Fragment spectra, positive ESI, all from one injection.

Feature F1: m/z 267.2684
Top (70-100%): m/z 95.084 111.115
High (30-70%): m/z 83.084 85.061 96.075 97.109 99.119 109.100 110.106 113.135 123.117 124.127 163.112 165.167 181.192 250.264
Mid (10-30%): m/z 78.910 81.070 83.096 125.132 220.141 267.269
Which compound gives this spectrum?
Ion C18H35O+, likely [M+H]+ of C18H34O; structure open. Much of the strong signal is not assigned to this ion. RT = 508 s

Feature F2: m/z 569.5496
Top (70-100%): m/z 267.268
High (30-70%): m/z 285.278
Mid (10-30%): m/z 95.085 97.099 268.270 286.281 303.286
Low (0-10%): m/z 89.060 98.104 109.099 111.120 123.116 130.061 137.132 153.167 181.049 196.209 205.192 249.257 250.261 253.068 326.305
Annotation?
Best ion formula, uncertain: C36H73O4+. This ion alone may not settle the call. RT = 511 s.
Peak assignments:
  95.085 C7H11+
  123.116 C9H15+
  137.132 C10H17+
  249.257 C18H33+
  267.268 C18H35O+
  285.278 C18H37O2+

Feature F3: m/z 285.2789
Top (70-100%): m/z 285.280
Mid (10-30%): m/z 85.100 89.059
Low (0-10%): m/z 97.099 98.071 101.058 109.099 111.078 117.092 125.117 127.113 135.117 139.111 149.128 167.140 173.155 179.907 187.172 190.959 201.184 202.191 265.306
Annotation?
Best ion formula, uncertain: C18H37O2+. RT = 512 s

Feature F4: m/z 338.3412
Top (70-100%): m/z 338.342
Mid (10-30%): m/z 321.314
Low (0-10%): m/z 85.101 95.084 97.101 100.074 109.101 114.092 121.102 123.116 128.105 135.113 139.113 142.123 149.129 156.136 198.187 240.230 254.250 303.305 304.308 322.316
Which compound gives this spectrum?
Ion C22H44NO+, likely [M+H]+ of C22H43NO; structure open. RT = 522 s.
Peak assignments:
  85.101 C6H13+
  95.084 C7H11+
  97.101 C7H13+
  109.101 C8H13+
  114.092 C6H12NO+
  121.102 C9H13+
  123.116 C9H15+
  142.123 C8H16NO+ (loss of C14H28)
  198.187 C12H24NO+ (loss of C10H20)
  254.250 C16H32NO+ (loss of C6H12)
  303.305 C22H39+ (loss of H2O + NH3)
  321.314 C22H41O+ (loss of NH3)
  338.342 C22H44NO+ precursor

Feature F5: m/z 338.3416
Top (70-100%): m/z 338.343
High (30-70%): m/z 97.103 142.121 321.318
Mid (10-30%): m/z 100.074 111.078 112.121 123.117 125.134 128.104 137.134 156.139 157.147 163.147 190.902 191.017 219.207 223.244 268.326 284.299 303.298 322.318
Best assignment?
Best ion formula, uncertain: C22H44NO+. Much of the strong signal is not assigned to this ion. RT = 524 s

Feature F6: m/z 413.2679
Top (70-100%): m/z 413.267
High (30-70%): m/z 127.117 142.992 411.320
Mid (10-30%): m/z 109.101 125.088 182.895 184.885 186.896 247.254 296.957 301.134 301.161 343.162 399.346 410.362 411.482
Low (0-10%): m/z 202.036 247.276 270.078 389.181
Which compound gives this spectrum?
Composition C24H38NaO4+; not identified further. A better scan would help confirm this. Much of the strong signal is not assigned to this ion. RT = 526 s

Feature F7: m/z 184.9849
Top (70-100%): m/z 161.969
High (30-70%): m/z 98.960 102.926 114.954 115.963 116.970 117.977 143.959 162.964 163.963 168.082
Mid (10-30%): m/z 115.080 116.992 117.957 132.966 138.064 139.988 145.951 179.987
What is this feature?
Reads as inorganic or metal-containing ion. A better scan would help confirm this. RT = 539 s

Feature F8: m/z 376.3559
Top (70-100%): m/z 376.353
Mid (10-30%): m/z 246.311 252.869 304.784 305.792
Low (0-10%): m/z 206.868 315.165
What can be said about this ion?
Best ion formula, uncertain: C23H47NNaO+. This ion alone may not settle the call. RT = 543 s

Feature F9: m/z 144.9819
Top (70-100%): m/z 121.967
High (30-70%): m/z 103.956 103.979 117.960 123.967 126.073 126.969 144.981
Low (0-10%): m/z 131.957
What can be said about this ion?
Likely iron adduct ion: FeC3H7NO2+. A better scan would help confirm this. RT = 544 s

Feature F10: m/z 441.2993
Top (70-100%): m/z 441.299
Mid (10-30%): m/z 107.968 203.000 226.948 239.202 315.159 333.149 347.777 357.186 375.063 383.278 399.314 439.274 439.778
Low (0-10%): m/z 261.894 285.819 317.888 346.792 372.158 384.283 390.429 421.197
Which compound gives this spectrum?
Best ion formula, uncertain: C26H42NaO4+. This ion alone may not settle the call. Much of the strong signal is not assigned to this ion. RT = 545 s

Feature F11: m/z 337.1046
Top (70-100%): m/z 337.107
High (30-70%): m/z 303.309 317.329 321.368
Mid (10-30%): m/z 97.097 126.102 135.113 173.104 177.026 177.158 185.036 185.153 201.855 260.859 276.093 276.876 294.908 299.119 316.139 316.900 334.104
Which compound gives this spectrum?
Best ion formula, uncertain: C18H18NaO5+. This spectrum alone may not be enough to confirm it. Much of the strong signal is not assigned to this ion. RT = 545 s

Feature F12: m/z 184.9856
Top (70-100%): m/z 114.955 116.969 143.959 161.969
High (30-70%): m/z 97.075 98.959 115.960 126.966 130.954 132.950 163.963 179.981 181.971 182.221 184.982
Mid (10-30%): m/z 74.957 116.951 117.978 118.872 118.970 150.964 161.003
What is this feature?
Reads as inorganic or metal-containing ion. A better scan would help confirm this. RT = 549 s

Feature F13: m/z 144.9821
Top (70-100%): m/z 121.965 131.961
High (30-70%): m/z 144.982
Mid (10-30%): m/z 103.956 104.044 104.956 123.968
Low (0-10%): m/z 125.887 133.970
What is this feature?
Reads as inorganic or metal-containing ion. RT = 550 s

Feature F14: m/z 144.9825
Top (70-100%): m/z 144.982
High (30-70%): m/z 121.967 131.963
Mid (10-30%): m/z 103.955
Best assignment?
Reads as inorganic or metal-containing ion. RT = 557 s

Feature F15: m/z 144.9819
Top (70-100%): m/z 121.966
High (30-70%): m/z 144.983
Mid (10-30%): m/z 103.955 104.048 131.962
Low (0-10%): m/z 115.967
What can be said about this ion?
Reads as inorganic or metal-containing ion. RT = 563 s

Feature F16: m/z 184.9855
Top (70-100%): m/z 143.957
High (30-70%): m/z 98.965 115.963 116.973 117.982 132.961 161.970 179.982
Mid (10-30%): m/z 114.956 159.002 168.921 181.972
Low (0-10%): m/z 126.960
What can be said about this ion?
Reads as inorganic or metal-containing ion. RT = 563 s

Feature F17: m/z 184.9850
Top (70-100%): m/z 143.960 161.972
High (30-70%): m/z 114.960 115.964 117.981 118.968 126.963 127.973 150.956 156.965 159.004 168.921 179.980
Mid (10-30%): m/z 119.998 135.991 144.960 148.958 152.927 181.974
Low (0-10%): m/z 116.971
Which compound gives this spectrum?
Reads as inorganic or metal-containing ion. A better scan would help confirm this. RT = 569 s

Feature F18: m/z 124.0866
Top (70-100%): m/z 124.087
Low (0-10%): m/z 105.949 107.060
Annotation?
Ion C6H10N3+, likely [M+H]+ of C6H9N3; structure open. A better scan would help confirm this. RT = 572 s.
Structure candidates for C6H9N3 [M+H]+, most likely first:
  1-(1-methylimidazol-4-yl)ethenamine, C=C(N)c1cn(C)cn1 (0.07)
  2,3,7,7a-tetrahydro-1H-imidazo[4,5-c]pyridine, C1=NC=C2NCNC2C1 (0.05)
  3-(1H-imidazol-2-yl)prop-1-en-2-amine, C=C(N)Cc1ncc[nH]1 (0.05)
  something else (0.83)
Peak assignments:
  107.060 C6H7N2+ (loss of NH3)
  124.087 C6H10N3+ precursor

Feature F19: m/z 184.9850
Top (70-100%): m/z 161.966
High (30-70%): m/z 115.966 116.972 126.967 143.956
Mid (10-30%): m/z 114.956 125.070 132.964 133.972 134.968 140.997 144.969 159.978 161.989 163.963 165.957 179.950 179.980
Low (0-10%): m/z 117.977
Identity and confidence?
Reads as inorganic or metal-containing ion. A better scan would help confirm this. RT = 576 s

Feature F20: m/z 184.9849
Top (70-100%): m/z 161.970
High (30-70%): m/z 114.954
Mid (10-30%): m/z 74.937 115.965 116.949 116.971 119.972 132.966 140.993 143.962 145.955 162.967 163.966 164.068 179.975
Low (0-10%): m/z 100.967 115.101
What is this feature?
Reads as inorganic or metal-containing ion. RT = 580 s

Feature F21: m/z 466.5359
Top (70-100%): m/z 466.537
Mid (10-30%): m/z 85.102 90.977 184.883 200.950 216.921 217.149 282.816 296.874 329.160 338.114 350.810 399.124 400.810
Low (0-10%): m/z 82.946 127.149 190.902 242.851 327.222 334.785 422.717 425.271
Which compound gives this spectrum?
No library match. No formula scored well. Small ions: 127.149 C9H19+, 85.102 C6H13+. RT = 581 s

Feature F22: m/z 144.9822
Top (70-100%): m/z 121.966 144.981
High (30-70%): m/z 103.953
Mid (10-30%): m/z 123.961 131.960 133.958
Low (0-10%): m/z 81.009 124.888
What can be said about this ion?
Reads as inorganic or metal-containing ion. RT = 583 s

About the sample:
Source given for the study: Homo sapiens
Acquired on: maXis
Method: UPLC-Q-TOF maXis positive mode
Material: personal beauty product
Dataset: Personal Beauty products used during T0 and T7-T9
